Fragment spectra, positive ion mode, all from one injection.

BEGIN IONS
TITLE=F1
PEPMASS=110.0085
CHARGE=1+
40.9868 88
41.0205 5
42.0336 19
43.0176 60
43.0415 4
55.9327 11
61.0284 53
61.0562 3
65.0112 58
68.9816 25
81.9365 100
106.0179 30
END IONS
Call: Reads as inorganic or metal-containing ion. A better scan would help confirm this. Estimated probability 0.78. RT 47 s.

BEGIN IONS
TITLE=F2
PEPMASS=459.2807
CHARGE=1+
72.0798 8 C4H10N+
86.0955 18 C5H12N+
141.1023 2
153.0897 4
173.0951 5 C12H13O+
179.1038 3
185.1642 13 C10H21N2O+
186.1680 6
186.2226 3
195.0703 2
213.1168 2
213.1590 50 C11H21N2O2+
235.0939 10
247.1292 100 C10H19N2O5+
247.1871 4
248.1353 3
261.1100 4
262.1129 5
277.0710 4
279.1212 9
287.0352 3
289.0541 6
297.1132 4
311.1141 4
326.2445 34
326.7413 2
327.2441 3
329.1319 4
353.1612 5
360.2097 13 C16H30N3O6+ (loss of C5H9NO)
413.1980 5
427.0996 3
439.2286 2
459.2828 79 C21H39N4O7+ (precursor)
END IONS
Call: Best ion formula, uncertain: C21H39N4O7+. Estimated probability 0.83. RT 78 s.

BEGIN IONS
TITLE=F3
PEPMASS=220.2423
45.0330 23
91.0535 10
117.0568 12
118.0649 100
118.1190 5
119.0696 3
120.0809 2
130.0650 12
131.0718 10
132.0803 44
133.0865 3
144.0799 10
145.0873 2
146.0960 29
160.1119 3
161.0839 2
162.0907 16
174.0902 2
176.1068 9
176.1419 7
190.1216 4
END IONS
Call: No annotation. RT 85 s.

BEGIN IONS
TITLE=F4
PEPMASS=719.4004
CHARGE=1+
57.0686 2
69.0346 3
73.0283 5 C3H5O2+
79.0538 3 C6H7+
85.0276 2 C4H5O2+
87.0437 2
91.0377 2
97.0295 2
103.0376 2
109.1010 2
121.1026 2
127.0376 3 C6H7O3+
193.1221 2
247.1303 2
251.1229 3
297.1582 2
307.2266 6 C19H31O3+
318.1812 2
355.0308 2
387.2094 2
426.1439 2
436.1845 2
456.1571 2
460.1837 4
469.2041 20 C23H33O10+
469.2809 2 C25H41O8+
488.1822 3
491.2604 58 C27H39O8+
492.2603 3
504.2136 6
531.2023 2
552.2389 2
553.2474 4
557.3435 3 C33H49O7+
567.2555 2
719.3986 100 C39H59O12+ (precursor)
END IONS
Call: Best ion formula, uncertain: C39H59O12+. Estimated probability 0.67. RT 158 s.

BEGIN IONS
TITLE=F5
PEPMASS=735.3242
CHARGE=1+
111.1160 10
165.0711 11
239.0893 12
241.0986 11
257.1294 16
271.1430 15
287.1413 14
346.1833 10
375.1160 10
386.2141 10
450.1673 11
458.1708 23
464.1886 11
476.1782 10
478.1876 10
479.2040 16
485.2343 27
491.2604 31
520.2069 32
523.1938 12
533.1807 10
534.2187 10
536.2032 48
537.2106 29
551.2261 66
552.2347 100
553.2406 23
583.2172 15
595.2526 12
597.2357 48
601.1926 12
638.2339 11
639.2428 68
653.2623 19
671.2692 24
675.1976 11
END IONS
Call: By mass alone: 111.1160 C8H15+. RT 196 s.

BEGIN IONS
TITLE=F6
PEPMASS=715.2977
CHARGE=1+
431.1833 6
477.2287 6
494.2344 6
495.2361 12
505.2193 5
508.2471 10 C33H34NO4+
523.2337 7
535.2328 6 C32H31N4O4+
537.2153 9
537.2486 18
538.2566 7
539.2250 12
550.2170 7
554.2593 6
564.2344 8
565.2427 18
566.2407 11
567.2255 10
579.2574 8
581.2395 100
582.2451 16
591.2190 7 C33H35O10+
596.2610 34
597.2698 97
598.2740 10
606.2430 6
609.2346 15 C34H33N4O7+
623.2479 11 C35H35N4O7+ (loss of C3H8O3)
624.2587 12 C37H38NO8+ (loss of CH5N3O2)
625.2278 9 C34H33N4O8+ (loss of C4H10O2)
625.2592 6
640.2585 6
641.2584 23 C35H37N4O8+ (loss of C3H6O2)
651.2422 8 C36H35N4O8+ (loss of C2H8O2)
683.2685 12 C37H39N4O9+ (loss of CH4O)
715.2971 38 C38H43N4O10+ (precursor)
END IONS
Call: Best ion formula, uncertain: C38H43N4O10+. Likely class: Tetrapyrroles and derivatives. Estimated probability 0.59. RT 271 s.
Ranked candidates for C38H42N4O10 [M+H]+: COC(=O)CCc1c(C)c2cc3nc(cc4nc(cc5[nH]c(cc1[nH]2)c(CCC(=O)OC)c5C)C(C)(CC(=O)OC)C4=O)C(C)(CC(=O)OC)C3=O (31%); COC(=O)CCC1=C(C)c2cc3[nH]c(cc4nc(cc5[nH]c(cc1n2)c(CCC(=O)OC)c5C)C(C)(CC(=O)OC)C4=O)C(C)(CC(=O)OC)C3=O (8%); COC(=O)CCC1=C(C)c2cc3[nH]c(cc4nc(cc5[nH]c(cc1n2)c(CCC(=O)OC)c5C)C(=O)C4(C)CC(=O)OC)C(=O)C3(C)CC(=O)OC (5%); COC(=O)CCc1c(CC(=O)OC)c2cc3nc(cc4nc(cc5[nH]c(cc1[nH]2)c(CCC(=O)OC)c5CC(=O)OC)C(C)(C)C4=O)C(=O)C3(C)C (5%); COC(=O)CCc1c(CC(=O)OC)c2cc3nc(cc4nc(cc5[nH]c(cc1[nH]2)c(CCC(=O)OC)c5CC(=O)OC)C(C)(C)C4=O)C(C)(C)C3=O (5%); not listed (46%)

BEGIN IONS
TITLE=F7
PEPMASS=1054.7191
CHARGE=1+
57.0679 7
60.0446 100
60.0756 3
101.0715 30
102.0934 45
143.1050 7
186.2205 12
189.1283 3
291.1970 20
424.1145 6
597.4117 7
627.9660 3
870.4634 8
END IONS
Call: By mass alone: 101.0715 C4H9N2O+, 60.0446 C2H6NO+. RT 409 s.

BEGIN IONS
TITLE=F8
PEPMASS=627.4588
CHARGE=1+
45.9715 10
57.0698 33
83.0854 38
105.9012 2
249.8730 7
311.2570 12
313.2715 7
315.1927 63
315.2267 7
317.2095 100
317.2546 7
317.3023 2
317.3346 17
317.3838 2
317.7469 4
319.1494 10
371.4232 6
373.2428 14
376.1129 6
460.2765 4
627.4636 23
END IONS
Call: By mass alone: 83.0854 C6H11+, 57.0698 C4H9+. RT 416 s.

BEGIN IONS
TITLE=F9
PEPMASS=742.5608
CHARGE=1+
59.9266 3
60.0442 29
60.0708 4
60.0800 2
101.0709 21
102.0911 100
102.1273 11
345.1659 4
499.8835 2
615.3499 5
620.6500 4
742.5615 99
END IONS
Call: By mass alone: 102.1273 C6H16N+, 101.0709 C4H9N2O+, 60.0442 C2H6NO+. RT 445 s.

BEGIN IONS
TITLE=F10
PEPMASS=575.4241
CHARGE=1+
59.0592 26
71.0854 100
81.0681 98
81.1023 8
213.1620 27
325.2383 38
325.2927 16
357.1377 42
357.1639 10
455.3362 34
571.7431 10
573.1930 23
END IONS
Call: By mass alone: 71.0854 C5H11+, 59.0592 C2H7N2+. RT 504 s.

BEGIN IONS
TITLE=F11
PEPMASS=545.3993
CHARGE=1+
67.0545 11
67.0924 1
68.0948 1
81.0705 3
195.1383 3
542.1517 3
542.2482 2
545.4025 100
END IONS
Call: Ranked ion formulas (unconfirmed): C37H53O3+ (59% of fragment height). By mass alone: 81.0705 C6H9+, 67.0545 C5H7+. RT 512 s.

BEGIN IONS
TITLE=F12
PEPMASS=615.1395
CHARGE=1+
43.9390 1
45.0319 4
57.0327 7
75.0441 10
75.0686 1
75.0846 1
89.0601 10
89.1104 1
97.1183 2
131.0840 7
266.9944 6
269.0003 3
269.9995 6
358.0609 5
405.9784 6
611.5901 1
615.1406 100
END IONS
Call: By mass alone: 89.0601 C4H9O2+, 75.0441 C3H7O2+, 57.0327 C3H5O+. Commonly read as 89.0601 (polyethylene glycol unit), though other structures fit. RT 526 s.

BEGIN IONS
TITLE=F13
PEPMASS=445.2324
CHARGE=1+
55.0535 3
67.0553 6
69.0445 3
69.0681 6
83.0829 4
97.1004 5 C7H13+
107.0846 6 C8H11+
109.0994 7
134.8399 3
134.9812 87 CH5NaO4P+
135.1448 3
135.1604 2
209.0207 3
231.9062 2
311.2571 34
311.9933 2
333.2412 10 C19H34NaO3+
351.2529 11
413.2041 5 C19H35NaO6P+ (loss of CH4O)
427.2196 9 C20H37NaO6P+ (loss of H2O)
443.5204 3
445.2327 100 C20H39NaO7P+ (precursor)
END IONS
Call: Ion C20H39NaO7P+, likely [M+Na]+ of C20H39O7P; structure open. Likely class: Glycerophospholipids. Estimated probability 0.89. RT 586 s.
Ranked candidates for C20H39O7P [M+Na]+: CCCCCCC=CCCCCCCCC(=O)OCC(O)COP(=O)(O)OC (in silico) (17%); not listed (83%)

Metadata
Species: Thapsia garganica
Preparation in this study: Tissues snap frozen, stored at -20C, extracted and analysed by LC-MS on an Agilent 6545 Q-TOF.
Data set: Thapsia Chemical Defense
Accession: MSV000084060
